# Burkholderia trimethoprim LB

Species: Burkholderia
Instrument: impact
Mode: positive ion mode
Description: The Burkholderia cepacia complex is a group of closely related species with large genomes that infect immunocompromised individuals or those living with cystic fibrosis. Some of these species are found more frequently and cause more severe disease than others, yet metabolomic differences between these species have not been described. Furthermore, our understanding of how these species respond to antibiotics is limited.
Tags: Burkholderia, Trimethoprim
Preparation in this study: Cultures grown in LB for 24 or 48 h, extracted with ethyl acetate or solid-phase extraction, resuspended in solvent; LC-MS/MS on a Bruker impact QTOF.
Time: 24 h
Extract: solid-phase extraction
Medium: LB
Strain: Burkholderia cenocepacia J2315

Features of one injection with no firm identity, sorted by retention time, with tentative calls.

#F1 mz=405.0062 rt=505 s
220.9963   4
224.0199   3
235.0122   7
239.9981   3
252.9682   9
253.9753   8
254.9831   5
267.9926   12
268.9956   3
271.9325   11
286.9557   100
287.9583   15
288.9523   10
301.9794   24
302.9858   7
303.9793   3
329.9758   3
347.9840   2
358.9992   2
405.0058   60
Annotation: Reads as inorganic or metal-containing ion. (p = 0.80)

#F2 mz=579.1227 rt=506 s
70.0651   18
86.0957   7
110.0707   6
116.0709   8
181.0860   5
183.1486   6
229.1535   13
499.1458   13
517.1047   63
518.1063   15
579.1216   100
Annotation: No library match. Formula candidates: C28H23N2O12+ (score 0.09, explains 93%). Fragments with one fitting formula: 116.0709 C5H10NO2+, 86.0957 C5H12N+, 70.0651 C4H8N+.

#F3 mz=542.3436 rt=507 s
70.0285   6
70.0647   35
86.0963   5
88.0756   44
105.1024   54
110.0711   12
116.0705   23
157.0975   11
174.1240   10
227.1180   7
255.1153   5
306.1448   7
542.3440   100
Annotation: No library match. Formula candidates: C27H48N3O8+ (score 0.11, explains 100%). Fragments with one fitting formula: 116.0705 C5H10NO2+, 105.1024 C4H13N2O+, 88.0756 C4H10NO+, 86.0963 C5H12N+, 70.0647 C4H8N+, 70.0285 C3H4NO+.

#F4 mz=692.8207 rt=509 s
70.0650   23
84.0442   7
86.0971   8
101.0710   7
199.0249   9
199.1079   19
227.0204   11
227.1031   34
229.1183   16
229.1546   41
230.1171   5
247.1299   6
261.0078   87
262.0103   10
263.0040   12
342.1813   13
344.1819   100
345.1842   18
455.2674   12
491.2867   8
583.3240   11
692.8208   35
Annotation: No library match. Formula: undetermined. Fragments with one fitting formula: 101.0710 C4H9N2O+, 86.0971 C5H12N+, 84.0442 C4H6NO+, 70.0650 C4H8N+.

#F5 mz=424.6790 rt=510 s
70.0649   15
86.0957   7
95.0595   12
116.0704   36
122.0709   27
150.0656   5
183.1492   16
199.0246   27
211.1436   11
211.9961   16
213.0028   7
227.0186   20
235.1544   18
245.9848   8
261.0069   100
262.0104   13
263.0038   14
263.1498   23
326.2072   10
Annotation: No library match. Formula: undetermined. Fragments with one fitting formula: 116.0704 C5H10NO2+, 86.0957 C5H12N+, 70.0649 C4H8N+.

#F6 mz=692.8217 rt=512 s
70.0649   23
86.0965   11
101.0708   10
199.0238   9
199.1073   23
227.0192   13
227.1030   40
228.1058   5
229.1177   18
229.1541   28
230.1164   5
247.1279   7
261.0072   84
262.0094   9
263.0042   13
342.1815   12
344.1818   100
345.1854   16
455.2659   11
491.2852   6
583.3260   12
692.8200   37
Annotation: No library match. Formula: undetermined. Fragments with one fitting formula: 101.0708 C4H9N2O+, 86.0965 C5H12N+, 70.0649 C4H8N+.

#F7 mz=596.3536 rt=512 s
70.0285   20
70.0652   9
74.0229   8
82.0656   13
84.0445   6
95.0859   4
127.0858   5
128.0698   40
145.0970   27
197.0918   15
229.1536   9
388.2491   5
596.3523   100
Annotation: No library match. Formula: undetermined. Fragments with one fitting formula: 95.0859 C7H11+, 84.0445 C4H6NO+, 82.0656 C5H8N+, 74.0229 C2H4NO2+, 70.0652 C4H8N+, 70.0285 C3H4NO+.

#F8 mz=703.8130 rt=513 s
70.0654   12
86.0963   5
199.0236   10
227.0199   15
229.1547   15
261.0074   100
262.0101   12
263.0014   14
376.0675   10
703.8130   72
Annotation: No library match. Formula: undetermined. Fragments with one fitting formula: 86.0963 C5H12N+, 70.0654 C4H8N+.

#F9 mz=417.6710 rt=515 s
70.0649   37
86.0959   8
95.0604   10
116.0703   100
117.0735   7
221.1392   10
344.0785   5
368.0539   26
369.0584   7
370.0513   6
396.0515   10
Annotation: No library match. Formula: undetermined. Fragments with one fitting formula: 116.0703 C5H10NO2+, 95.0604 C5H7N2+, 86.0959 C5H12N+, 70.0649 C4H8N+.

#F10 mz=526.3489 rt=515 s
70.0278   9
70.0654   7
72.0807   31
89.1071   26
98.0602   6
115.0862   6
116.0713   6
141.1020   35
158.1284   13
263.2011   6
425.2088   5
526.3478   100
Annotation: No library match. Formula candidates: C27H48N3O7+ (score 0.11, explains 94%). Fragments with one fitting formula: 116.0713 C5H10NO2+, 115.0862 C5H11N2O+, 89.1071 C4H13N2+, 72.0807 C4H10N+, 70.0654 C4H8N+, 70.0278 C3H4NO+.

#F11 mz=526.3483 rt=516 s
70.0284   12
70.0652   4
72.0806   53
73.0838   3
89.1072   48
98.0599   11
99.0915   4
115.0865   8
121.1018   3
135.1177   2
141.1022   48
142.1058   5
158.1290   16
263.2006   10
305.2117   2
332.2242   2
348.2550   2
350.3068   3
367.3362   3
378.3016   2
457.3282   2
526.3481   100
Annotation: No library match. Formula candidates: C27H48N3O7+ (score 0.17, explains 91%). Fragments with one fitting formula: 121.1018 C9H13+, 115.0865 C5H11N2O+, 99.0915 C5H11N2+, 89.1072 C4H13N2+, 72.0806 C4H10N+, 70.0652 C4H8N+, 70.0284 C3H4NO+.

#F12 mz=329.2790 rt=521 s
71.0861   2
84.0806   100 = C5H10N+
85.0839   4
95.0856   5 = C7H11+
109.1011   2
129.1024   31 = C6H13N2O+
130.0861   32 = C6H12NO2+
131.0903   2
147.1127   15 = C6H15N2O2+
311.2671   2
329.2796   90 = C18H37N2O3+ (precursor)
Annotation: [M+H]+ of C18H36N2O3; a weak lead is Lauroyl Lysine, CCCCCCCCCCCC(=O)NCCCCC(N)C(=O)O or something close to it. Likely class: Carboxylic acids and derivatives. (p = 0.63).
Candidates for C18H36N2O3 [M+H]+, with the chance of each: Lauroyl Lysine, CCCCCCCCCCCC(=O)NCCCCC(N)C(=O)O (0.63); Lys-C12:0, CCCCCCCCCCCC(=O)NC(CCCCN)C(=O)O (0.10); none of these (0.27)

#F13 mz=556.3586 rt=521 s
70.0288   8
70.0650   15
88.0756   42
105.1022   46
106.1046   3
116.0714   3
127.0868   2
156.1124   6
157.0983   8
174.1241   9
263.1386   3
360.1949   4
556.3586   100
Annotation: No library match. Formula: undetermined. Fragments with one fitting formula: 116.0714 C5H10NO2+, 105.1022 C4H13N2O+, 88.0756 C4H10NO+, 70.0650 C4H8N+, 70.0288 C3H4NO+.

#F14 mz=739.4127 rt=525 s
70.0650   28 = C4H8N+
183.1492   18
188.0461   5 = C9H6N3O2+
211.1439   9 = C11H19N2O2+
229.1548   100
230.1585   12
273.1351   69 = C14H17N4O2+
274.1381   10
301.1305   43
398.1835   7
439.2899   24
511.2657   29
512.2706   8
739.4174   23 = C37H55N8O8+ (precursor)
Annotation: Ion C37H55N8O8+, likely [M+H]+ of C37H54N8O8; structure open. Likely class: Carboxylic acids and derivatives. (p = 0.84)

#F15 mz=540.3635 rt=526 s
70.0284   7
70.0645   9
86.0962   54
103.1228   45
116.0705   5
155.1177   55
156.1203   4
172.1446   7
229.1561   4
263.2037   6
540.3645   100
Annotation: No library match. Formula candidates: C28H50N3O7+ (score 0.29, explains 88%). Fragments with one fitting formula: 116.0705 C5H10NO2+, 103.1228 C5H15N2+, 86.0962 C5H12N+, 70.0645 C4H8N+, 70.0284 C3H4NO+.

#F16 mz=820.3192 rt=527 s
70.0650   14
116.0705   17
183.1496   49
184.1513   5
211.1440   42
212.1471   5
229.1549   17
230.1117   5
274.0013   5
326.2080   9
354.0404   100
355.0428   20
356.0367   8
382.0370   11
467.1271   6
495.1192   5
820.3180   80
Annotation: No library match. Formula: undetermined. Fragments with one fitting formula: 116.0705 C5H10NO2+, 70.0650 C4H8N+.

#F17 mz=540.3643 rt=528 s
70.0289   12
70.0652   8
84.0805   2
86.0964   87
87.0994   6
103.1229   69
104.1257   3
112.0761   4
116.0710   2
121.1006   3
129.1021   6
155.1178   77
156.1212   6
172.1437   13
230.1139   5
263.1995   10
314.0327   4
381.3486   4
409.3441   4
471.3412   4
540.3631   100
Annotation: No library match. Formula candidates: C28H50N3O7+ (score 0.13, explains 87%). Fragments with one fitting formula: 103.1229 C5H15N2+, 86.0964 C5H12N+, 70.0652 C4H8N+, 70.0289 C3H4NO+.

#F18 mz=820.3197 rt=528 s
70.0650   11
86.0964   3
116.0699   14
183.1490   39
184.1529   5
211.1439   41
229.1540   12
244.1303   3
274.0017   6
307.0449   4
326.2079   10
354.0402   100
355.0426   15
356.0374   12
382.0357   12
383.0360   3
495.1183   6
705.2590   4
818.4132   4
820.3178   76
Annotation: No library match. Formula: undetermined. Fragments with one fitting formula: 116.0699 C5H10NO2+, 70.0650 C4H8N+.

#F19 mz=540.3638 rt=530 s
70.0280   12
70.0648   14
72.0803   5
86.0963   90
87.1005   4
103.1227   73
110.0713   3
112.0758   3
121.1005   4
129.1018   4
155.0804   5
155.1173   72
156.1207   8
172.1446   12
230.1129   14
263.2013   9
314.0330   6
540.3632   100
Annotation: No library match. Formula candidates: C28H50N3O7+ (score 0.25, explains 88%). Fragments with one fitting formula: 103.1227 C5H15N2+, 86.0963 C5H12N+, 72.0803 C4H10N+, 70.0648 C4H8N+, 70.0280 C3H4NO+.

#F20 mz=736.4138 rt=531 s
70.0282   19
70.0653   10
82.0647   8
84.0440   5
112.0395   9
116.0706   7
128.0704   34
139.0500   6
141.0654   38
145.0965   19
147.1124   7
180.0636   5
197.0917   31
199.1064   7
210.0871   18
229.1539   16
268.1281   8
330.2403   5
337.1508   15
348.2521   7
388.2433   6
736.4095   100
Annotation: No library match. Formula: undetermined. Fragments with one fitting formula: 116.0706 C5H10NO2+, 112.0395 C5H6NO2+, 84.0440 C4H6NO+, 82.0647 C5H8N+, 70.0653 C4H8N+, 70.0282 C3H4NO+.

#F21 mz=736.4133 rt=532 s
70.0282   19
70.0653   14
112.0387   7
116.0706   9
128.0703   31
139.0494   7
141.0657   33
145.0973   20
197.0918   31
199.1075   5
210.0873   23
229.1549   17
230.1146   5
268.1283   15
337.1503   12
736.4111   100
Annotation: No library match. Formula: undetermined. Fragments with one fitting formula: 116.0706 C5H10NO2+, 70.0653 C4H8N+, 70.0282 C3H4NO+.

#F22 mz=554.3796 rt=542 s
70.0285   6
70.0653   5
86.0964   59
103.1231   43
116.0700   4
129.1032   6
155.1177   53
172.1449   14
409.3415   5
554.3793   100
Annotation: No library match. Formula candidates: C29H52N3O7+ (score 0.18, explains 100%). Fragments with one fitting formula: 129.1032 C6H13N2O+, 116.0700 C5H10NO2+, 103.1231 C5H15N2+, 86.0964 C5H12N+, 70.0653 C4H8N+, 70.0285 C3H4NO+.
